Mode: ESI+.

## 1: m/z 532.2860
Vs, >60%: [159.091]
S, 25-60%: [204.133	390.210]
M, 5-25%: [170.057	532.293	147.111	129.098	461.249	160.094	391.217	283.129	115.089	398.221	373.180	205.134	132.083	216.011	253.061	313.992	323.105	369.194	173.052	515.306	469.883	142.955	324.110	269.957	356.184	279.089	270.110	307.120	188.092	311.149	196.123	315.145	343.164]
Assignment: Ion formula probably C25H38N7O6+. Confidence 0.57. Retention 0.9 min.
Annotated peaks: m/z 532.293 C25H38N7O6+ (precursor); m/z 461.249 C22H33N6O5+ loss of C3H5NO; m/z 398.221 C21H28N5O3+; m/z 390.210 C14H28N7O6+; m/z 373.180 C14H25N6O6+; m/z 369.194 C20H25N4O3+; m/z 315.145 C16H19N4O3+; m/z 307.120 C16H19O6+; m/z 253.061 C14H9N2O3+; m/z 159.091 C10H11N2+
Ranked candidates for C25H37N7O6 [M+H]+: CC(N)C(=O)NC(C)C(=O)NC(Cc1c[nH]c2ccccc12)C(=O)NCC(=O)NC(CCCCN)C(=O)O 21%; none of these 79%

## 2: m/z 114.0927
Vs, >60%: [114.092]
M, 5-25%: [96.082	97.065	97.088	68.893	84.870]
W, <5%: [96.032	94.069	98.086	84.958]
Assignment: Precursor loses NH3 to 97.065, H2O to 96.082. Fragments with one fitting formula: 96.082 C6H10N+. Retention 0.9 min.

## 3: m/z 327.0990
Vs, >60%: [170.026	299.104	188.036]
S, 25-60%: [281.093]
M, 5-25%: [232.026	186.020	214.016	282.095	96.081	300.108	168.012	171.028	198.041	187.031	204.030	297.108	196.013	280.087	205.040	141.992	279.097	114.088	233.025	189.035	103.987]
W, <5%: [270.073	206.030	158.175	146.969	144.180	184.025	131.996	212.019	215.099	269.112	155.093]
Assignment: Precursor loses CO to 299.104, CH2O2 to 281.093. Fragments with one fitting formula: 96.081 C6H10N+. Retention 1.0 min.

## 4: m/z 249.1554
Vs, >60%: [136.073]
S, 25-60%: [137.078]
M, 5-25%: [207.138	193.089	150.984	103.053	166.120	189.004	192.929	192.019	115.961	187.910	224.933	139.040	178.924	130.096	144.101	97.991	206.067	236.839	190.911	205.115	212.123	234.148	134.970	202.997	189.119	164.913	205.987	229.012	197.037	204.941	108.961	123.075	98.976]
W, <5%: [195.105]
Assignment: Ion formula probably C12H22N2NaO2+. Another ion of the same compound would help confirm this. Confidence 0.62. Retention 1.4 min.
Annotated peaks: m/z 166.120 C8H17NNaO+ loss of C4H5NO; m/z 144.101 C7H14NO2+; m/z 136.073 C6H11NNaO+

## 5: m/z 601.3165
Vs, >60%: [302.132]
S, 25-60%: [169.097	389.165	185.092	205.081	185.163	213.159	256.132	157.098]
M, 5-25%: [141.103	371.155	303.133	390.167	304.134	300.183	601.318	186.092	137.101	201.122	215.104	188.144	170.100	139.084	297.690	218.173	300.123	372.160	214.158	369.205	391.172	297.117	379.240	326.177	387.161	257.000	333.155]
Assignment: Likely formula C26H44N6O10 ([M+H]+, ion C26H45N6O10+). Class: Polypeptides. Confidence 0.86. Retention 2.1 min.
Annotated peaks: m/z 601.318 C26H45N6O10+ (precursor); m/z 387.161 C14H23N6O7+; m/z 379.240 C24H31N2O2+; m/z 371.155 C15H23N4O7+; m/z 326.177 C20H24NO3+; m/z 214.158 C15H20N+; m/z 205.081 C7H13N2O5+; m/z 201.122 C9H17N2O3+; m/z 188.144 C13H18N+; m/z 186.092 C12H12NO+; m/z 185.092 C8H13N2O3+; m/z 169.097 C8H13N2O2+; m/z 157.098 C7H13N2O2+; m/z 141.103 C7H13N2O+

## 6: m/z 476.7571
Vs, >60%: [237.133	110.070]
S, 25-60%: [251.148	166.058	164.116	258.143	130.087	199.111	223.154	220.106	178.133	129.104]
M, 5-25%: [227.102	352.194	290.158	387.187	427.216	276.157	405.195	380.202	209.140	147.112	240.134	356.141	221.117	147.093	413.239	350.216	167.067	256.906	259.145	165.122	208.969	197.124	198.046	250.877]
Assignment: Fragments with one fitting formula: 165.122 C6H17N2O3+. Retention 2.1 min.

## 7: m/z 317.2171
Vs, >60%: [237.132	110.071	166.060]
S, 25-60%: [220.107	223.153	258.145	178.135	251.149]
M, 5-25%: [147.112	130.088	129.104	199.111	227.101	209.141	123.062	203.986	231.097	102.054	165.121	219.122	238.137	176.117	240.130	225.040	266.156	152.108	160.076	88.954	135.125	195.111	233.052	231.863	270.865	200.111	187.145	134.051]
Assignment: Precursor loses C3H9N to 258.145. Fragments with one fitting formula: 152.108 C9H14NO+, 147.112 C6H15N2O2+, 102.054 C4H8NO2+. Retention 2.2 min.

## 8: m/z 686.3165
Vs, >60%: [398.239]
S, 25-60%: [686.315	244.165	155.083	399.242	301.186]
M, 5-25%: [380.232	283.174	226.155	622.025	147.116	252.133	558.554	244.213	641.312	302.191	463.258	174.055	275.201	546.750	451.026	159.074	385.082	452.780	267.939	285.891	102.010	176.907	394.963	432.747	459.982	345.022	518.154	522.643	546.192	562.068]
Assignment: Likely formula C29H47N7O10S ([M+H]+, ion C29H48N7O10S+). A better scan would help confirm this. Confidence 0.87. Retention 2.2 min.
Annotated peaks: m/z 686.315 C29H48N7O10S+ (precursor); m/z 546.192 C26H32N3O8S+; m/z 518.154 C19H28N5O10S+; m/z 385.082 C14H17N4O7S+; m/z 301.186 C13H25N4O4+; m/z 252.133 C12H18N3O3+; m/z 244.213 C11H26N5O+; m/z 244.165 C11H22N3O3+; m/z 226.155 C11H20N3O2+; m/z 147.116 C11H15+
Ranked candidates for C29H47N7O10S [M+H]+: CSCCC(NC(C)=O)C(=O)NC(CC(=O)O)C(=O)N1CCCC1C(=O)NCC(=O)N1CCCC1C(=O)NC(CCCCN)C(=O)O (in silico) 17%; none of these 83%

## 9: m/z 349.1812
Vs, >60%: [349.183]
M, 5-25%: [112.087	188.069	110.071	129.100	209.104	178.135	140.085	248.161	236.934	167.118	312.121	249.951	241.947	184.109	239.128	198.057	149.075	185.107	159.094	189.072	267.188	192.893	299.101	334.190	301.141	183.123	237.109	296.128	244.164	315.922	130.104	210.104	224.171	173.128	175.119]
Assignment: Ion formula probably C14H30NaO8+. Another ion of the same compound would help confirm this. Retention 2.3 min.

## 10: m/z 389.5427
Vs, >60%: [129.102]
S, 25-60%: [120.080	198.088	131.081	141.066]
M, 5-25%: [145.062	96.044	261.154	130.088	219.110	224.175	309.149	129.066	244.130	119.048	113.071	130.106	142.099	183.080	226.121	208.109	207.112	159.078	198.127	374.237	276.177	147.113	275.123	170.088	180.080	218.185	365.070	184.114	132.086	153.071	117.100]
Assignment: Fragments with one fitting formula: 131.081 C5H11N2O2+, 113.071 C5H9N2O+. Retention 2.3 min.

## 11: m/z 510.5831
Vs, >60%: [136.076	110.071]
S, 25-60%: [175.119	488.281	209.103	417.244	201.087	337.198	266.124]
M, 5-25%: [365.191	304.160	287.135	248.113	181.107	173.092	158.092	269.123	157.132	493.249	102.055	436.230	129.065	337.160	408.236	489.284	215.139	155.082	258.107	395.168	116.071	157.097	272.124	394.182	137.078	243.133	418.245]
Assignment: Fragments with one fitting formula: 116.071 C5H10NO2+, 102.055 C4H8NO2+. Retention 2.4 min.

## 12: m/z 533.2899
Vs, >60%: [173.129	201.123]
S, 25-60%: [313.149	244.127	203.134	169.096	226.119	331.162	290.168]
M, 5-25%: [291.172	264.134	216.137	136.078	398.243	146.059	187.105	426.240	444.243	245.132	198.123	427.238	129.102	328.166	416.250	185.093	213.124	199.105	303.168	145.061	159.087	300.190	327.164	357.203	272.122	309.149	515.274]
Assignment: Likely formula C22H40N6O9 ([M+H]+, ion C22H41N6O9+). Confidence 0.73. Retention 2.4 min.
Annotated peaks: m/z 444.243 C19H34N5O7+ loss of C3H7NO2; m/z 427.238 C16H35N4O9+; m/z 416.250 C18H34N5O6+; m/z 357.203 C17H29N2O6+; m/z 331.162 C13H23N4O6+; m/z 264.134 C13H18N3O3+; m/z 226.119 C10H16N3O3+; m/z 216.137 C14H18NO+; m/z 213.124 C10H17N2O3+; m/z 201.123 C9H17N2O3+; m/z 199.105 C4H15N4O5+; m/z 198.123 C9H16N3O2+; m/z 185.093 C8H13N2O3+; m/z 173.129 C8H17N2O2+; m/z 159.087 C5H11N4O2+; m/z 146.059 C9H8NO+; m/z 145.061 C5H9N2O3+; m/z 129.102 C6H13N2O+

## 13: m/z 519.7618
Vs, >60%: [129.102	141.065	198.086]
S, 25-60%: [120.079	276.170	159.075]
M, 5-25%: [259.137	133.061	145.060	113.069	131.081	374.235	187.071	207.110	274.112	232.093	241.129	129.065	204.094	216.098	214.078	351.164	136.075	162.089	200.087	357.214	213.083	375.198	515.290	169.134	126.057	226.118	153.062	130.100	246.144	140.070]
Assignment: Fragments with one fitting formula: 169.134 C9H17N2O+, 145.060 C5H9N2O3+, 131.081 C5H11N2O2+. Retention 2.5 min.

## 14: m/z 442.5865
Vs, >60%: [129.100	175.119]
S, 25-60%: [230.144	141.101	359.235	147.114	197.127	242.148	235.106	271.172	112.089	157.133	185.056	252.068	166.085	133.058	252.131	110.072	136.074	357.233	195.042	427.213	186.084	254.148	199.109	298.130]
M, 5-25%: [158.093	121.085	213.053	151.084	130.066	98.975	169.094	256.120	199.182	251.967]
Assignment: Fragments with one fitting formula: 130.066 C9H8N+, 121.085 C5H13O3+. Often a marker: 130.066 (indole methylene); isomers are possible. Retention 2.5 min.

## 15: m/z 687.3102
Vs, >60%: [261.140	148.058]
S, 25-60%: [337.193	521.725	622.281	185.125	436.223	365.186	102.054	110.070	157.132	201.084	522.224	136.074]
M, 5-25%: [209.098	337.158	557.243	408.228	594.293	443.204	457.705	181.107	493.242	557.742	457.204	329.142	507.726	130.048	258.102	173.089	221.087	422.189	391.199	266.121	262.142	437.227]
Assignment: Fragments with one fitting formula: 102.054 C4H8NO2+. Retention 2.5 min.

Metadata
Species: Homo sapiens
Mass spectrometer: maXis
Preparation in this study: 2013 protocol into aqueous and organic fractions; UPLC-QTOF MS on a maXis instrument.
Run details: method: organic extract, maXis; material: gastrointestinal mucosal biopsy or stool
Study: Human dataset
Keywords: Human, Gastrointestinal tract
Accession: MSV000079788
